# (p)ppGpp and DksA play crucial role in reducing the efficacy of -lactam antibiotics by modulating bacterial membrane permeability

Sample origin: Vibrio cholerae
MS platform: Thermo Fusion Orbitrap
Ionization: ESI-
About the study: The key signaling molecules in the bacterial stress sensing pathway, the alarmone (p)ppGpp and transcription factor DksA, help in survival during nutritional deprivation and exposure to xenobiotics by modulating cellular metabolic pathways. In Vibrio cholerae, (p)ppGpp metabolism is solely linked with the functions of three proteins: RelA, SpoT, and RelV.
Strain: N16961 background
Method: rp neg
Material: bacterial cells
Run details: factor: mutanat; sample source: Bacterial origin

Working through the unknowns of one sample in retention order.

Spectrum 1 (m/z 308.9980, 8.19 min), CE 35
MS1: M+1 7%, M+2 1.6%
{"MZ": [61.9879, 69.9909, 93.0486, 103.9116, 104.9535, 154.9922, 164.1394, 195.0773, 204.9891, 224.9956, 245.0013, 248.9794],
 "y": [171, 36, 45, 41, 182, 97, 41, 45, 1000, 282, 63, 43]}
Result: Tentative composition C7H5F7NaO4-. Another ion of the same compound would help confirm this.
Annotated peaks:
  m/z 224.9956 C6H3F5NaO2- loss of CH2F2O2
  m/z 245.0013 C6H4F6NaO2- loss of CHFO2
  m/z 248.9794 C7F7O2- loss of H5NaO2

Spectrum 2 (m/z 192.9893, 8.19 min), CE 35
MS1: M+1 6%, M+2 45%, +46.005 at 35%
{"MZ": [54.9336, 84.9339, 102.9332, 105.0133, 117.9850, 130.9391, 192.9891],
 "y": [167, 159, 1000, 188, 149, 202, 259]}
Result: Likely inorganic or metal-containing ion.

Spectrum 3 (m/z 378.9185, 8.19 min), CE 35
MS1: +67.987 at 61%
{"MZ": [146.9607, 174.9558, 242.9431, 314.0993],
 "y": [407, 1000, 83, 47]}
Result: Likely inorganic or metal-containing ion.

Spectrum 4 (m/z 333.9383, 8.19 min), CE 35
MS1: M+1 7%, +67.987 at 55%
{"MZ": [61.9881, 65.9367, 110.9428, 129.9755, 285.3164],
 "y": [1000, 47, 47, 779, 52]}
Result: Reads as salt cluster ion (C4NO7F6Na2-). A better scan would help confirm this.

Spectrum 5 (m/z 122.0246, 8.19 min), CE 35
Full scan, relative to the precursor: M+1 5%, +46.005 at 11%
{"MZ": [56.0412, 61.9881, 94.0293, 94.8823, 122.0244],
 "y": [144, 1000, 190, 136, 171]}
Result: Tentative composition C6H4NO2-. A better scan would help confirm this. Some main peaks are unassigned, so the spectrum may be mixed.

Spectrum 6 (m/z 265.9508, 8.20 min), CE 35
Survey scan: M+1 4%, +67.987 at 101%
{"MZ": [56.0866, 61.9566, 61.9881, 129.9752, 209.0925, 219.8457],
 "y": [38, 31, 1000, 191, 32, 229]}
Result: Reads as salt cluster ion (C3H3NO9Na3-).

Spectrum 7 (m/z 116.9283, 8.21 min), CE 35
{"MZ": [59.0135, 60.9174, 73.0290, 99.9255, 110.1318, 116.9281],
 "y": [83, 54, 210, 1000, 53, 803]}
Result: Likely inorganic or metal-containing ion. A better scan would help confirm this.

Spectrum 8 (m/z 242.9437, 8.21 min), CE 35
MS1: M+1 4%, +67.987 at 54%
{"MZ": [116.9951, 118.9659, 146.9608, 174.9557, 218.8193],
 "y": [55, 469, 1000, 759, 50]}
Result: Likely inorganic or metal-containing ion. A better scan would help confirm this.

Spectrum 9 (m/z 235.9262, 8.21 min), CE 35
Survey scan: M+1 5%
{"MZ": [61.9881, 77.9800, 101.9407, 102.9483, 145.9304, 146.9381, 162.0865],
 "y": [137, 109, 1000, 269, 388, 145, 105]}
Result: Likely inorganic or metal-containing ion.

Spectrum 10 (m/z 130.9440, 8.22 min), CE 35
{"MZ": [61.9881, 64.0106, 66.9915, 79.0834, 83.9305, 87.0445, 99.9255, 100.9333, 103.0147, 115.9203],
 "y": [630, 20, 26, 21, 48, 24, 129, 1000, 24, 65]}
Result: Likely inorganic or metal-containing ion.

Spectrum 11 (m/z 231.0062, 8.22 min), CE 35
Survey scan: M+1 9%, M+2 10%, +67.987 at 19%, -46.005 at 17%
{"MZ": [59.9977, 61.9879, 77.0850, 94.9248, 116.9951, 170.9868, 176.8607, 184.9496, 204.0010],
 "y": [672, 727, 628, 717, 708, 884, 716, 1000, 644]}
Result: Likely inorganic or metal-containing ion. A better scan would help confirm this.

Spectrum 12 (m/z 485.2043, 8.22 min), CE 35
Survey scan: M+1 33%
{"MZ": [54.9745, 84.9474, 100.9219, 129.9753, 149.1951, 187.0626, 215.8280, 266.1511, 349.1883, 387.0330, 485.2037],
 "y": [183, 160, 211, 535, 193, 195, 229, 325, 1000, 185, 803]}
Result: The ion is C24H29N4O7-. A better scan would help confirm this.

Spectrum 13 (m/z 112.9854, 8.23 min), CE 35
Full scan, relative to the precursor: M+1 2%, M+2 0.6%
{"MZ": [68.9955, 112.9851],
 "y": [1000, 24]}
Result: [M-H]- of C2HF3O2, probably Trifluoroacetic acid, O=C(O)C(F)(F)F. Likely class: Carboxylic acids and derivatives.
Possible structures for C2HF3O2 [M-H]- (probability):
  81% Trifluoroacetic acid, O=C(O)C(F)(F)F
  19% not listed
Annotated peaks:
  m/z 68.9955 CF3- loss of CO2
  m/z 112.9851 C2F3O2- precursor

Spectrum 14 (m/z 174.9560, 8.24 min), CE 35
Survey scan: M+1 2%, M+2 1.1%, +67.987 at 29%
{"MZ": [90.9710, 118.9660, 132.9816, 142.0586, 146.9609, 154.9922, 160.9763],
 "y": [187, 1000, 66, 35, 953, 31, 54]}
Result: Reads as calcium adduct ion (CaC3H3O6-).

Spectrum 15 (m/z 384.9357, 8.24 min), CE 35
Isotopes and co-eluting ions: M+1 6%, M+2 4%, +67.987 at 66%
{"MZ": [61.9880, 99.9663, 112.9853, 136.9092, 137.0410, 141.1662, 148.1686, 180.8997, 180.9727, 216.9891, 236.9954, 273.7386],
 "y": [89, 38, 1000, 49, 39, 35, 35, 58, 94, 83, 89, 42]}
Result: Likely inorganic or metal-containing ion.
